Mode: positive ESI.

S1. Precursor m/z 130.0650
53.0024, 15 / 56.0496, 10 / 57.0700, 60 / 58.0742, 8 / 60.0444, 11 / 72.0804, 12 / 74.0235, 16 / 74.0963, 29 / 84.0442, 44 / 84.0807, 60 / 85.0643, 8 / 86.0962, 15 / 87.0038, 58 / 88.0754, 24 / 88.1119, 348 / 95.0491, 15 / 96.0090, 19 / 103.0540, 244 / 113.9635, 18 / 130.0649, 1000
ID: Composition C9H8N+; not identified further. This scan alone may not settle the call. Observed at 269 s.

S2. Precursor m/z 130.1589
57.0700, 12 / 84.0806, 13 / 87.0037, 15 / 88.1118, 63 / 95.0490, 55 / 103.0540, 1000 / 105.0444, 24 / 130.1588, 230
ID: Composition C8H20N+; not identified further. This scan alone may not settle the call. Some main peaks are unassigned, so the spectrum may be mixed. Observed at 269 s.

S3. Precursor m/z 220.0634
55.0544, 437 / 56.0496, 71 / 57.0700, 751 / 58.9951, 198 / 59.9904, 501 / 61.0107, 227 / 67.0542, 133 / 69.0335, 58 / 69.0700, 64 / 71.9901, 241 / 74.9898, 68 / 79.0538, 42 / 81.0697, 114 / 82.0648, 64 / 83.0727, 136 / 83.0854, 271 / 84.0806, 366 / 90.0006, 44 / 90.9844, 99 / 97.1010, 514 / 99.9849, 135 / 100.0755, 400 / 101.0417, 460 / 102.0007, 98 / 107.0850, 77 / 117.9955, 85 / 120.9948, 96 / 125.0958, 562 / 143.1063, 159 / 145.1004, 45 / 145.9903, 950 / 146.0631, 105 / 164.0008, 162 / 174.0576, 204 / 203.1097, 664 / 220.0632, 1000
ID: C8H14NO4S+; most likely C8H13NO4S as [M+H]+. No structure assigned. This scan alone may not settle the call. (p = 0.92). Observed at 269 s.
Fragment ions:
- 55.0544 = C4H7+
- 56.0496 = C3H6N+
- 57.0700 = C4H9+
- 58.9951 = C2H3S+
- 59.9904 = CH2NS+
- 61.0107 = C2H5S+
- 67.0542 = C5H7+
- 69.0335 = C4H5O+
- 69.0700 = C5H9+
- 71.9901 = C2H2NS+
- 74.9898 = C2H3OS+
- 79.0538 = C6H7+
- 81.0697 = C6H9+
- 82.0648 = C5H8N+
- 83.0854 = C6H11+
- 84.0806 = C5H10N+
- 90.0006 = C2H4NOS+
- 90.9844 = C2H3O2S+
- 97.1010 = C7H13+
- 99.9849 = C3H2NOS+
- 100.0755 = C5H10NO+
- 101.0417 = C5H9S+
- 102.0007 = C3H4NOS+
- 107.0850 = C8H11+
- 117.9955 = C3H4NO2S+
- 120.9948 = C3H5O3S+ (loss of C5H9NO)
- 125.0958 = C8H13O+ (loss of HNO3S)
- 145.9903 = C4H4NO3S+ (loss of C4H10O)
- 146.0631 = C6H12NOS+ (loss of C2H2O3)
- 164.0008 = C4H6NO4S+ (loss of C4H8)
- 174.0576 = C7H12NO2S+ (loss of CH2O2)
- 220.0632 = precursor

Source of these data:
Source: Mus musculus
MS platform: Q Exactive
Study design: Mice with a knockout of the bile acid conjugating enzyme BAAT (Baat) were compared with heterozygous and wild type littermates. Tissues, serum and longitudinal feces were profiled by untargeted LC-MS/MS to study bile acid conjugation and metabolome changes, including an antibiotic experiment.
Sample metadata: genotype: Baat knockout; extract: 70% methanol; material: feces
Dataset: BAAT knockout mouse metabolome
